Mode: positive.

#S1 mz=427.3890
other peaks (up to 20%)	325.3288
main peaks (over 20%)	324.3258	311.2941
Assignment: Tentatively carboxymethyl-dimethyl-[3-(octadecanoylamino)propyl]azanium, CCCCCCCCCCCCCCCCCC(=O)NCCC[N+](C)(C)CC(=O)[O-] or a related isomer (C25H50N2O3, [M+H]+). Confidence 0.53. It comes off at 8.8 min.
Ranked candidates for C25H50N2O3 [M+H]+: 53% carboxymethyl-dimethyl-[3-(octadecanoylamino)propyl]azanium, CCCCCCCCCCCCCCCCCC(=O)NCCC[N+](C)(C)CC(=O)[O-] | 47% other
Annotated peaks: 311.2941 = C20H39O2+ | 324.3258 = C21H42NO+

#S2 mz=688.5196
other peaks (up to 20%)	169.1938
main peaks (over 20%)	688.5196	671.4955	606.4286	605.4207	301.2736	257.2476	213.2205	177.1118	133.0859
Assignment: Tentatively CCCCCCCCCCCCOCCOCCOCCOCCOCCOCCOCCOCCOCCOCCOCCO or a related isomer (C34H70O12, [M+NH4]+). Likely class: Organooxygen compounds. Confidence 0.60. It comes off at 8.9 min.
Ranked candidates for C34H70O12 [M+NH4]+: 60% CCCCCCCCCCCCOCCOCCOCCOCCOCCOCCOCCOCCOCCOCCOCCO | 40% other
Annotated peaks: 133.0859 = C6H13O3+ | 169.1938 = C12H25+ | 177.1118 = C8H17O4+ | 213.2205 = C14H29O+ | 257.2476 = C16H33O2+ | 301.2736 = C18H37O3+ | 671.4955 = C34H71O12+ (loss of NH3) | 688.5196 = C34H74NO12+ (precursor)

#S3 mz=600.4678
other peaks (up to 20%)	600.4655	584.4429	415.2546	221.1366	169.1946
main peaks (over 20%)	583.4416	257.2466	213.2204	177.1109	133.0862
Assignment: Tentatively Polidocanol, CCCCCCCCCCCCOCCOCCOCCOCCOCCOCCOCCOCCOCCO or a related isomer (C30H62O10, [M+NH4]+). Confidence 0.58. It comes off at 8.9 min.
Ranked candidates for C30H62O10 [M+NH4]+: 58% Polidocanol, CCCCCCCCCCCCOCCOCCOCCOCCOCCOCCOCCOCCOCCO | 42% other
Annotated peaks: 133.0862 = C6H13O3+ | 169.1946 = C12H25+ | 177.1109 = C8H17O4+ | 213.2204 = C14H29O+ | 221.1366 = C10H21O5+ | 257.2466 = C16H33O2+ | 415.2546 = C18H39O10+ | 583.4416 = C30H63O10+ (loss of NH3) | 584.4429 = C29H62NO10+ (loss of CH4) | 600.4655 = C30H66NO10+ (precursor)

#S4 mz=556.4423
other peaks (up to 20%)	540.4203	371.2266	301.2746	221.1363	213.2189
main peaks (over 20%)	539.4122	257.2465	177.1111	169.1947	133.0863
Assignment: Tentatively Octaethylene glycol monododecyl ether, CCCCCCCCCCCCOCCOCCOCCOCCOCCOCCOCCOCCO or a related isomer (C28H58O9, [M+NH4]+). Confidence 0.60. It comes off at 8.9 min.
Ranked candidates for C28H58O9 [M+NH4]+: 60% Octaethylene glycol monododecyl ether, CCCCCCCCCCCCOCCOCCOCCOCCOCCOCCOCCOCCO | 40% other
Annotated peaks: 133.0863 = C6H13O3+ | 169.1947 = C12H25+ | 177.1111 = C8H17O4+ | 213.2189 = C14H29O+ | 221.1363 = C10H21O5+ | 257.2465 = C16H33O2+ | 301.2746 = C18H37O3+ | 371.2266 = C16H35O9+ | 539.4122 = C28H59O9+ (loss of NH3)

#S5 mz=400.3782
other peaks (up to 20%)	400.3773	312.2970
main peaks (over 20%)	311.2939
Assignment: Tentatively 2-hydroxyethyl-dimethyl-(2-octadecanoyloxyethyl)azanium, CCCCCCCCCCCCCCCCCC(=O)OCC[N+](C)(C)CCO or a related isomer (C24H50NO3, [M]+). Confidence 0.59. It comes off at 9.0 min.
Ranked candidates for C24H50NO3 [M]+: 59% 2-hydroxyethyl-dimethyl-(2-octadecanoyloxyethyl)azanium, CCCCCCCCCCCCCCCCCC(=O)OCC[N+](C)(C)CCO | 41% other
Annotated peaks: 311.2939 = C20H39O2+ (loss of C4H11NO) | 400.3773 = C24H50NO3+ (precursor)

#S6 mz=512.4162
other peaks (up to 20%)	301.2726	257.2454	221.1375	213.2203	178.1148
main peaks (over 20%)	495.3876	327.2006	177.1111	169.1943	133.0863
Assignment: Tentatively Dodecylheptaglycol, CCCCCCCCCCCCOCCOCCOCCOCCOCCOCCOCCO or a related isomer (C26H54O8, [M+NH4]+). Likely class: Organooxygen compounds. Confidence 0.64. It comes off at 9.0 min.
Ranked candidates for C26H54O8 [M+NH4]+: 64% Dodecylheptaglycol, CCCCCCCCCCCCOCCOCCOCCOCCOCCOCCOCCO | 36% other
Annotated peaks: 133.0863 = C6H13O3+ | 169.1943 = C12H25+ | 177.1111 = C8H17O4+ | 213.2203 = C14H29O+ | 221.1375 = C10H21O5+ | 257.2454 = C16H33O2+ | 327.2006 = C14H31O8+ | 495.3876 = C26H55O8+ (loss of NH3)

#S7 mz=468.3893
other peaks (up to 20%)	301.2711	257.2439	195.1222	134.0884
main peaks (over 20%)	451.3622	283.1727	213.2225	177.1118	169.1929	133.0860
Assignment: Tentatively Hexaethylene glycol monododecyl ether, CCCCCCCCCCCCOCCOCCOCCOCCOCCOCCO or a related isomer (C24H50O7, [M+NH4]+). Confidence 0.53. It comes off at 9.0 min.
Ranked candidates for C24H50O7 [M+NH4]+: 53% Hexaethylene glycol monododecyl ether, CCCCCCCCCCCCOCCOCCOCCOCCOCCOCCO | 47% other
Annotated peaks: 195.1222 = C8H19O5+ | 213.2225 = C14H29O+ | 283.1727 = C12H27O7+ | 451.3622 = C24H51O7+ (loss of NH3)

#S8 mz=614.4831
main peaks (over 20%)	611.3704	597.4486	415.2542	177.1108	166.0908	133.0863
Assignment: Tentatively CCCCCCCCCCCCCOCCOCCOCCOCCOCCOCCOCCOCCOCCO or a related isomer (C31H64O10, [M+NH4]+). Confidence 0.50. It comes off at 9.4 min.
Ranked candidates for C31H64O10 [M+NH4]+: 42% CCCCCCCCCCCCCOCCOCCOCCOCCOCCOCCOCCOCCOCCO | 4% CC(C)CCCCCCCCCCOCCOCCOCCOCCOCCOCCOCCOCCOCCO | 54% other
Annotated peaks: 133.0863 = C6H13O3+ | 177.1108 = C8H17O4+ | 415.2542 = C18H39O10+

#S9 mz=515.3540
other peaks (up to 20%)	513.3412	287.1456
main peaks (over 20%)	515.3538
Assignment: Tentative composition C26H52NaO8+. A better scan would help confirm this. It comes off at 9.5 min.

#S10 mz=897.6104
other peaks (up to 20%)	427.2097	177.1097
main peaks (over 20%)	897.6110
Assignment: Composition C44H90NaO16+; not identified further. This ion alone may not settle the call. It comes off at 9.6 min.

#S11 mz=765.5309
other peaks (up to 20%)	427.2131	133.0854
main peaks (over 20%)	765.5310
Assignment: Tentatively CCCCCCCCCCCCCCOCCOCCOCCOCCOCCOCCOCCOCCOCCOCCOCCOCCO or a related isomer (C38H78O13, [M+Na]+). This ion alone may not settle the call. Confidence 0.51. It comes off at 9.7 min.
Annotated peaks: 133.0854 = C6H13O3+ | 427.2131 = C18H35O11+ | 765.5310 = C38H78NaO13+ (precursor)

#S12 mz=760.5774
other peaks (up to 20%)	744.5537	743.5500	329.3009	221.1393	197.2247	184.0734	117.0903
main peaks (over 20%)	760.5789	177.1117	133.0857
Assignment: Tentatively CCCCCCCCCCCCCCOCCOCCOCCOCCOCCOCCOCCOCCOCCOCCOCCOCCO or a related isomer (C38H78O13, [M+NH4]+). Likely class: Organooxygen compounds. Confidence 0.51. It comes off at 9.7 min.
Ranked candidates for C38H78O13 [M+NH4]+: 38% CCCCCCCCCCCCCCOCCOCCOCCOCCOCCOCCOCCOCCOCCOCCOCCOCCO | 62% other
Annotated peaks: 117.0903 = C6H13O2+ | 133.0857 = C6H13O3+ | 177.1117 = C8H17O4+ | 197.2247 = C14H29+ | 221.1393 = C10H21O5+ | 329.3009 = C20H41O3+ | 743.5500 = C38H79O13+ (loss of NH3) | 744.5537 = C37H78NO13+ (loss of CH4) | 760.5789 = C38H82NO13+ (precursor)

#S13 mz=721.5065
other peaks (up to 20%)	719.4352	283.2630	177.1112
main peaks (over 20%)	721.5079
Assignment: C36H74NaO12+; most likely C36H74O12 as [M+Na]+. No structure assigned. This ion alone may not settle the call. Confidence 0.81. It comes off at 9.7 min.
Annotated peaks: 177.1112 = C8H17O4+ | 283.2630 = C18H35O2+ | 721.5079 = C36H74NaO12+ (precursor)

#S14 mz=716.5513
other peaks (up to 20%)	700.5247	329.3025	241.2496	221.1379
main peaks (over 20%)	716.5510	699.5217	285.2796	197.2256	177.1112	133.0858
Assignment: C36H78NO12+; most likely C36H74O12 as [M+NH4]+. No structure assigned. Confidence 0.86. It comes off at 9.7 min.
Ranked candidates for C36H74O12 [M+NH4]+: 43% CCCCCCCCCCCCCCOCCOCCOCCOCCOCCOCCOCCOCCOCCOCCOCCO | 57% other
Annotated peaks: 133.0858 = C6H13O3+ | 177.1112 = C8H17O4+ | 197.2256 = C14H29+ | 221.1379 = C10H21O5+ | 241.2496 = C16H33O+ | 285.2796 = C18H37O2+ | 329.3025 = C20H41O3+ | 699.5217 = C36H75O12+ (loss of NH3) | 700.5247 = C35H74NO12+ (loss of CH4) | 716.5510 = C36H78NO12+ (precursor)

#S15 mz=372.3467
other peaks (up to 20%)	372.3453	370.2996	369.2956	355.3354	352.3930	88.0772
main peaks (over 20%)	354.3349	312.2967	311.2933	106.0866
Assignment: Likely N,N-bis(2-hydroxyethyl)octadecanamide, CCCCCCCCCCCCCCCCCC(=O)N(CCO)CCO or a close isomer (C22H45NO3, [M+H]+). Likely class: Fatty Acyls. Confidence 0.71. It comes off at 9.9 min.
Ranked candidates for C22H45NO3 [M+H]+: 71% N,N-bis(2-hydroxyethyl)octadecanamide, CCCCCCCCCCCCCCCCCC(=O)N(CCO)CCO | 29% other
Annotated peaks: 88.0772 = C4H10NO+ | 106.0866 = C4H12NO2+ | 311.2933 = C20H39O2+ (loss of C2H7NO) | 354.3349 = C22H44NO2+ (loss of H2O) | 372.3453 = C22H46NO3+ (precursor)

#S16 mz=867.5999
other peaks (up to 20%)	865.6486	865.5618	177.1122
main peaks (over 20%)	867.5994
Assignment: Tentative composition C43H88NaO15+. A better scan would help confirm this. It comes off at 10.1 min.

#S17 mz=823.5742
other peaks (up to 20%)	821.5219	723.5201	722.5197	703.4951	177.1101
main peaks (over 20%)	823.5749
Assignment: C41H84NaO14+; most likely C41H84O14 as [M+Na]+. No structure assigned. Likely class: Organooxygen compounds. This ion alone may not settle the call. Confidence 0.80. It comes off at 10.1 min.
Annotated peaks: 177.1101 = C8H17O4+ | 723.5201 = C38H75O12+ | 823.5749 = C41H84NaO14+ (precursor)

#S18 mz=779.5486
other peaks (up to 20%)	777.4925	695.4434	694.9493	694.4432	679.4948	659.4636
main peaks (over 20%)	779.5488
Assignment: Tentative composition C39H80NaO13+. This ion alone may not settle the call. It comes off at 10.2 min.

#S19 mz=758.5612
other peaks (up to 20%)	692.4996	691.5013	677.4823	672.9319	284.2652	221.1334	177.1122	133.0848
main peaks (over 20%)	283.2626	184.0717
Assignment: Likely CCCCCCCCCCCCCCCC(=O)OCCOCCOCCOCCOCCOCCOCCOCCOCCOCCOCCO or a close isomer (C38H76O13, [M+NH4]+). Confidence 0.71. It comes off at 10.2 min.
Ranked candidates for C38H76O13 [M+NH4]+: 71% CCCCCCCCCCCCCCCC(=O)OCCOCCOCCOCCOCCOCCOCCOCCOCCOCCOCCO | 29% other
Annotated peaks: 133.0848 = C6H13O3+ | 177.1122 = C8H17O4+ | 221.1334 = C17H17+ | 283.2626 = C18H35O2+ | 677.4823 = C36H69O11+ (loss of C2H11NO2) | 691.5013 = C37H71O11+ (loss of CH9NO2) | 692.4996 = C36H70NO11+ (loss of C2H10O2)

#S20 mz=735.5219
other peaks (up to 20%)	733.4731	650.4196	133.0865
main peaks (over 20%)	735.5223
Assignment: C37H76NaO12+; most likely C37H76O12 as [M+Na]+. No structure assigned. This ion alone may not settle the call. Confidence 0.91. It comes off at 10.2 min.
Annotated peaks: 133.0865 = C6H13O3+ | 735.5223 = C37H76NaO12+ (precursor)

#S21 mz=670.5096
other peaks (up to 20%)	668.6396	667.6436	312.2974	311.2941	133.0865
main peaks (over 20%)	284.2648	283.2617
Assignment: Tentatively CCCCCCCCCCCCCCCC(=O)OCCOCCOCCOCCOCCOCCOCCOCCOCCO or a related isomer (C34H68O11, [M+NH4]+). Confidence 0.69. It comes off at 10.3 min.
Ranked candidates for C34H68O11 [M+NH4]+: 69% CCCCCCCCCCCCCCCC(=O)OCCOCCOCCOCCOCCOCCOCCOCCOCCO | 31% other
Annotated peaks: 133.0865 = C6H13O3+ | 283.2617 = C18H35O2+ | 311.2941 = C20H39O2+

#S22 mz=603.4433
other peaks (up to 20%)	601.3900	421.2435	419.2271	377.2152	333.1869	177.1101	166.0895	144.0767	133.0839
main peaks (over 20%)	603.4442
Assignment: C31H64NaO9+; most likely C31H64O9 as [M+Na]+. No structure assigned. Confidence 0.77. It comes off at 10.3 min.
Ranked candidates for C31H64O9 [M+Na]+: 28% CCCCCCCCCCCCCCCOCCOCCOCCOCCOCCOCCOCCOCCO | 16% CCCCCCCCCCCCCOCCOCCOCCOCCOCCOCCOCCOCCOCC | 4% CCCCCCCCCCCCOCC(C)OCC(C)OCC(C)OCCOCCOCCOCCOCCO | 52% other
Annotated peaks: 333.1869 = C14H30NaO7+ | 377.2152 = C16H34NaO8+ | 419.2271 = C18H36NaO9+ | 421.2435 = C18H38NaO9+ | 603.4442 = C31H64NaO9+ (precursor)

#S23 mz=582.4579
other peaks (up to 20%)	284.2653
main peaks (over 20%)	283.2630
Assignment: Likely CCCCCCCCCCCCCCCC(=O)OCCOCCOCCOCCOCCOCCOCCO or a close isomer (C30H60O9, [M+NH4]+). Confidence 0.74. It comes off at 10.3 min.
Ranked candidates for C30H60O9 [M+NH4]+: 74% CCCCCCCCCCCCCCCC(=O)OCCOCCOCCOCCOCCOCCOCCO | 26% other
Annotated peaks: 283.2630 = C18H35O2+

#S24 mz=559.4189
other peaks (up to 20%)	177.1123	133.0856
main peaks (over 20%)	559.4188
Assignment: Tentative composition C29H60NaO8+. This ion alone may not settle the call. Confidence 0.70. It comes off at 10.3 min.

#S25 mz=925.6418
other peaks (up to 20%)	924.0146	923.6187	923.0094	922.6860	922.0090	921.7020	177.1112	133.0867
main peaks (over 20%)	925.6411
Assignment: Tentative composition C46H94NaO16+. This ion alone may not settle the call. It comes off at 10.5 min.

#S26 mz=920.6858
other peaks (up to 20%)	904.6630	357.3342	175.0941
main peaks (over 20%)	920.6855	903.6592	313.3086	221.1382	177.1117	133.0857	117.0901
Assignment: C46H98NO16+; most likely C46H94O16 as [M+NH4]+. No structure assigned. Confidence 0.82. It comes off at 10.5 min.
Ranked candidates for C46H94O16 [M+NH4]+: 22% CCCCCCCCCCCCCCCCOCCOCCOCCOCCOCCOCCOCCOCCOCCOCCOCCOCCOCCOCCOCCO | 78% other
Annotated peaks: 117.0901 = C6H13O2+ | 133.0857 = C6H13O3+ | 177.1117 = C8H17O4+ | 221.1382 = C10H21O5+ | 313.3086 = C20H41O2+ | 357.3342 = C22H45O3+ | 903.6592 = C46H95O16+ (loss of NH3) | 904.6630 = C45H94NO16+ (loss of CH4) | 920.6855 = C46H98NO16+ (precursor)

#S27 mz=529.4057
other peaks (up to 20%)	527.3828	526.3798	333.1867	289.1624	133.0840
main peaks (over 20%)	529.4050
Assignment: Tentative composition C28H58NaO7+. This ion alone may not settle the call. It comes off at 10.5 min.

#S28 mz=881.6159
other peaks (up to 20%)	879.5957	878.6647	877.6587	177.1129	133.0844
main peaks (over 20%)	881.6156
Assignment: Composition C44H90NaO15+; not identified further. This ion alone may not settle the call. It comes off at 10.5 min.

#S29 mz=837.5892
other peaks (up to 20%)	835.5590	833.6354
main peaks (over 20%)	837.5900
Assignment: Tentative composition C42H86NaO14+. This ion alone may not settle the call. It comes off at 10.5 min.

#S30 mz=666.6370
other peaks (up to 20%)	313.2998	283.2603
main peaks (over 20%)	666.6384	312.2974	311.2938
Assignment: Tentative composition C42H84NO4+. Confidence 0.64. It comes off at 10.5 min.
Ranked candidates for C42H84NO4 [M]+: 30% dimethylbis[2-(octadecanoyloxy)ethyl]azanium, CCCCCCCCCCCCCCCCCC(=O)OCC[N+](C)(C)CCOC(=O)CCCCCCCCCCCCCCCCC | 70% other
Annotated peaks: 283.2603 = C18H35O2+ | 311.2938 = C20H39O2+ | 666.6384 = C42H84NO4+ (precursor)

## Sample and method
Species named by the depositors: Homo sapiens
Acquired on: maXis
Material: child mattress dust
Health: no asthma
Study: Mattress Dust
